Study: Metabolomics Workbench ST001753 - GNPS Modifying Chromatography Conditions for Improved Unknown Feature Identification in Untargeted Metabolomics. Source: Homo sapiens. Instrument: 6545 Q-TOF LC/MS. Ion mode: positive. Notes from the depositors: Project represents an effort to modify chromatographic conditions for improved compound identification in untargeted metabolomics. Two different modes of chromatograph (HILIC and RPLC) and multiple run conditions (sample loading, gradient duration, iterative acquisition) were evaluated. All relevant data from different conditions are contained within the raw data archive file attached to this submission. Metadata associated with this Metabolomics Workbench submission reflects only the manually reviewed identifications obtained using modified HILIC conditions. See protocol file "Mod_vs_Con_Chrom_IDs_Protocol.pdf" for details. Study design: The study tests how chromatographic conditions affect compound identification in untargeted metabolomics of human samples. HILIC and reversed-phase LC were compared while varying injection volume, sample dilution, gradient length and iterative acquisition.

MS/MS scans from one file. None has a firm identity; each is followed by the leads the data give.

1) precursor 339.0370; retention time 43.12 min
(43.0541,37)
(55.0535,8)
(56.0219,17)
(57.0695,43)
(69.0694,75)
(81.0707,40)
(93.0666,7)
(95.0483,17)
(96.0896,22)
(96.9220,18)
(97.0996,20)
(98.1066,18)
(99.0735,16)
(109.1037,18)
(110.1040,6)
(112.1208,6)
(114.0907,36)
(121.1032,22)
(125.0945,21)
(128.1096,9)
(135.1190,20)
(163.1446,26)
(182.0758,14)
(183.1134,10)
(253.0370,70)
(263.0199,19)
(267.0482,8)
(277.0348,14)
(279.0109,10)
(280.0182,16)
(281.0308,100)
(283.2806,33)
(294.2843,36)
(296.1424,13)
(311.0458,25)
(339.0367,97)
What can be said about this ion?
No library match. Formula: undetermined. Losses from the precursor: C3H2O3 to 253.0370. Small ions: 81.0707 C6H9+, 69.0694 C5H9+, 57.0695 C4H9+, 55.0535 C4H7+, 43.0541 C3H7+.

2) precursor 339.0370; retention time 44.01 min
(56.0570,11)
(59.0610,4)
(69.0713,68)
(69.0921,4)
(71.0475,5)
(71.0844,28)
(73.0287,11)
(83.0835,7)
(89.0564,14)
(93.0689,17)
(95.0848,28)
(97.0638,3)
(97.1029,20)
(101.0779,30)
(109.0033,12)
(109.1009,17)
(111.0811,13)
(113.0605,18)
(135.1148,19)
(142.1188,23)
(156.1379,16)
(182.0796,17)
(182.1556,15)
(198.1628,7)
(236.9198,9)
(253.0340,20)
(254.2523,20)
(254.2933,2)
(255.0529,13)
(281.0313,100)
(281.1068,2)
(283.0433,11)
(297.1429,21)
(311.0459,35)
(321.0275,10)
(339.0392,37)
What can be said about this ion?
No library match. Formula: undetermined. Small ions: 113.0605 C6H9O2+, 111.0811 C7H11O+, 109.1009 C8H13+, 95.0848 C7H11+, 73.0287 C3H5O2+, 71.0844 C5H11+.

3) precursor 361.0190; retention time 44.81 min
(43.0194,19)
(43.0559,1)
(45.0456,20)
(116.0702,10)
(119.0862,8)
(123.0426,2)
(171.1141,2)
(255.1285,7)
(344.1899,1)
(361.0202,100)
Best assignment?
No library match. Formula: undetermined. Small ions: 119.0862 C9H11+, 116.0702 C5H10NO2+.

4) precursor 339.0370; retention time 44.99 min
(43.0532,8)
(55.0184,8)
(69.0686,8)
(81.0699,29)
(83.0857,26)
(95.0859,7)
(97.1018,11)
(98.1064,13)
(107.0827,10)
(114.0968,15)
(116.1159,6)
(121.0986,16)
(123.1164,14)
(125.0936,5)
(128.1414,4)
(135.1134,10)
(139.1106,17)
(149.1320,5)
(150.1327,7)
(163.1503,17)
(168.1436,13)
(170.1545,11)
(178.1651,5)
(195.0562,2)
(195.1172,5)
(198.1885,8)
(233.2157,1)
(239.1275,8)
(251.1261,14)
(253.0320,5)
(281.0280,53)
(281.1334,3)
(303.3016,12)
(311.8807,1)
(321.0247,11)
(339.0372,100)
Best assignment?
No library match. Formula: undetermined. Small ions: 123.1164 C9H15+, 97.1018 C7H13+, 95.0859 C7H11+, 83.0857 C6H11+, 81.0699 C6H9+, 55.0184 C3H3O+, 43.0532 C3H7+.

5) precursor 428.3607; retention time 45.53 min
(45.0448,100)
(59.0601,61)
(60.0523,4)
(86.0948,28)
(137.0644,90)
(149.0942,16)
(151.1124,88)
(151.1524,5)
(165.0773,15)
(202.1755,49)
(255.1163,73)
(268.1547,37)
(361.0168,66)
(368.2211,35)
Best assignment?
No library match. Formula: undetermined. Small ions: 151.1124 C10H15O+, 59.0601 C2H7N2+.

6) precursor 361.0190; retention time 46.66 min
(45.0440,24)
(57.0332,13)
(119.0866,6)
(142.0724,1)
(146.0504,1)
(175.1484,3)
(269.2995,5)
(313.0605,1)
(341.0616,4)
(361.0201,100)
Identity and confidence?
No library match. Tentative formulas, best first: C10H15KN2O8P+ (66% of fragment height). Small ions: 57.0332 C3H5O+.

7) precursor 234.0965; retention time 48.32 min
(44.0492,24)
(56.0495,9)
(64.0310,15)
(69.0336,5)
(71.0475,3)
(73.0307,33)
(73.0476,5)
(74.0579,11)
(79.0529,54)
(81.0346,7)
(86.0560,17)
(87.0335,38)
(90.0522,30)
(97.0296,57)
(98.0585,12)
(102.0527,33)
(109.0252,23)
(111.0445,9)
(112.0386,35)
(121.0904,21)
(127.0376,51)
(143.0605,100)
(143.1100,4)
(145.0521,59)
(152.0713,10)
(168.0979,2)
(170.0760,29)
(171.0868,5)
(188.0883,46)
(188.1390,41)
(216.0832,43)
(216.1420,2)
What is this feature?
Ion formula probably C9H16NO6+.

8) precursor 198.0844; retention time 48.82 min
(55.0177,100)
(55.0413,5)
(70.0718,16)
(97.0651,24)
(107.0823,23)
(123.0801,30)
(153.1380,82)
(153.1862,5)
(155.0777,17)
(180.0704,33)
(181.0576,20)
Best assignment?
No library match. Formula: undetermined. Losses from the precursor: NH3 to 181.0576, HNCO to 155.0777. Small ions: 55.0177 C3H3O+.

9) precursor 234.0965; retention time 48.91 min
(56.0491,36) C3H6N+
(56.0657,5)
(57.0324,54) C3H5O+
(57.0534,2)
(58.0296,65) C2H4NO+
(58.0642,90) C3H8N+
(73.0490,13)
(79.0524,20)
(90.0554,41) C3H8NO2+
(90.0924,2)
(98.0592,52) C5H8NO+
(102.0535,22)
(112.0374,70)
(114.0564,8)
(121.1023,78)
(121.1619,3)
(122.0600,68) C7H8NO+
(124.0368,90)
(124.0718,7)
(130.0852,12) C6H12NO2+
(143.0523,17)
(161.0678,35)
(170.0744,33)
(174.1017,10)
(186.1829,45)
(188.0923,41) C8H14NO4+ loss of CH2O2
(188.1413,29)
(216.0850,100) C9H14NO5+ loss of H2O
Which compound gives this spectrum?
C9H16NO6+; most likely C9H15NO6 as [M+H]+. No structure assigned. (p = 0.84)

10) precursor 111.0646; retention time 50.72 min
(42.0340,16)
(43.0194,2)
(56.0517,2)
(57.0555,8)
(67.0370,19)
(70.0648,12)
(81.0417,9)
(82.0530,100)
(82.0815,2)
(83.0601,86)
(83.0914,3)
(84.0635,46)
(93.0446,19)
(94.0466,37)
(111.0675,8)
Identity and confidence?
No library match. Formula: undetermined. Small ions: 83.0601 C4H7N2+, 42.0340 C2H4N+.

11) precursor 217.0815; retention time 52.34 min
(56.0484,10) C3H6N+
(58.0656,32) C3H8N+
(70.0645,39) C4H8N+
(70.0892,2)
(102.0549,68) C4H8NO2+
(114.0555,20) C5H8NO2+
(143.0790,100)
(143.1236,4)
(189.0806,12)
What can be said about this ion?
C8H13N2O5+; most likely C8H12N2O5 as [M+H]+. No structure assigned. Class: Carboxylic acids and derivatives. (p = 0.91).
Chance of each structure: 2-[4-(carboxymethyl)-3-oxopiperazin-1-yl]acetic acid, O=C(O)CN1CCN(CC(=O)O)C(=O)C1 as [M+H]+ 39%; Ethylenediaminetriacetic acid, O=C(O)CNCCN(CC(=O)O)CC(=O)O as [M+H-H2O]+ 10%; other 51%

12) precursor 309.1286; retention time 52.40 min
(45.0335,6) C2H5O+
(45.0451,7)
(81.0336,20) C5H5O+
(81.0690,3)
(84.0423,6)
(96.0438,8) C5H6NO+
(97.0280,17) C5H5O2+
(126.0547,8) C6H8NO2+
(128.0327,7)
(130.0491,100) C5H8NO3+
(142.0492,20) C6H8NO3+
(154.0842,7)
(157.0585,14)
(162.0757,6) C6H12NO4+
(164.0678,7)
(172.0593,3)
(180.0650,11) C9H10NO3+
(191.0834,12)
(192.0621,26)
(194.0786,9)
(208.0592,54) C10H10NO4+
(209.0912,5) C10H13N2O3+
(212.0849,10)
(225.0843,7)
(226.0713,4)
(236.0969,6)
(238.0680,4)
(256.0796,6) C11H14NO6+ loss of 2 H2O + NH3
(273.1039,4)
(291.1159,9)
(291.1650,3)
What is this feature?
Ion formula probably C11H21N2O8+. (p = 0.57).
Chance of each structure for C11H20N2O8 [M+H]+: NC(=O)CCC(NCC1(O)OCC(O)C(O)C1O)C(=O)O 6%; NC(CCC(=O)NC1C(O)OC(CO)C(O)C1O)C(=O)O (in silico) 4%; other 90%

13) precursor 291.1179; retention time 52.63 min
(67.0525,3)
(69.0321,9)
(81.0332,34) C5H5O+
(84.0448,11) C4H6NO+
(85.0273,15) C4H5O2+
(89.0600,24) C4H9O2+
(89.0868,2)
(97.0267,27)
(101.0709,26) C4H9N2O+
(109.0289,11) C6H5O2+
(111.0431,11) C6H7O2+
(114.0521,5)
(119.0895,3)
(130.0503,100) C5H8NO3+
(130.0886,2)
(134.0579,13)
(143.0546,19)
(157.0609,10) C6H9N2O3+
(162.0895,18)
(163.0858,7) C9H11N2O+
(179.0807,16) C9H11N2O2+
(191.0800,3)
(208.0596,70) C10H10NO4+ loss of CH9NO3
(208.1097,3)
(209.0903,14) C10H13N2O3+ loss of CH6O4
(225.0812,6)
(227.1803,6)
(233.1752,12)
(237.0824,17)
(238.0689,2)
(242.2453,4)
(243.2438,2)
(258.1624,14)
(273.1010,6)
Best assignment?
Ion formula probably C11H19N2O7+. Class: Carboxylic acids and derivatives. (p = 0.59)

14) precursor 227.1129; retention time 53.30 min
(42.0341,12) C2H4N+
(69.0694,6) C5H9+
(110.0717,100) C5H8N3+
(121.0389,11) C6H5N2O+
(121.0618,14)
(136.0889,13)
(138.0604,3)
(210.1827,6)
What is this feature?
Ion formula probably C9H15N4O3+. (p = 0.67).
Chance of each structure for C9H14N4O3 [M+H]+: Alanylhistidine, CC(N)C(=O)NC(Cc1cnc[nH]1)C(=O)O 14%; Carnosine, NCCC(=O)NC(Cc1cnc[nH]1)C(=O)O 5%; other 81%

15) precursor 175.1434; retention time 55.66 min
(46.0654,14) C2H8N+
(56.0490,10) C3H6N+
(84.0798,100) C5H10N+ loss of C3H9NO2
(85.0628,8)
(86.0976,4)
(98.9830,14)
(104.0603,8)
(130.0642,13)
(130.0848,45)
(130.1191,21)
(132.0866,14)
Which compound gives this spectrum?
Ion formula probably C8H19N2O2+. The call may need more than this one scan. (p = 0.68)

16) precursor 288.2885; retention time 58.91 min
(43.0551,28) C3H7+
(45.0448,26)
(45.0719,1)
(57.0700,20) C4H9+
(70.0644,17)
(88.0740,3)
(93.0695,8) C7H9+
(100.1094,3)
(102.0509,2)
(106.0851,21)
(168.8672,3)
(171.0194,8)
(193.1205,5)
(209.0910,5)
(248.0307,5)
(270.2745,5)
(288.2887,100) precursor
What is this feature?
The ion is C17H38NO2+. Class: Fatty Acyls. A better scan would help confirm this. (p = 0.92)
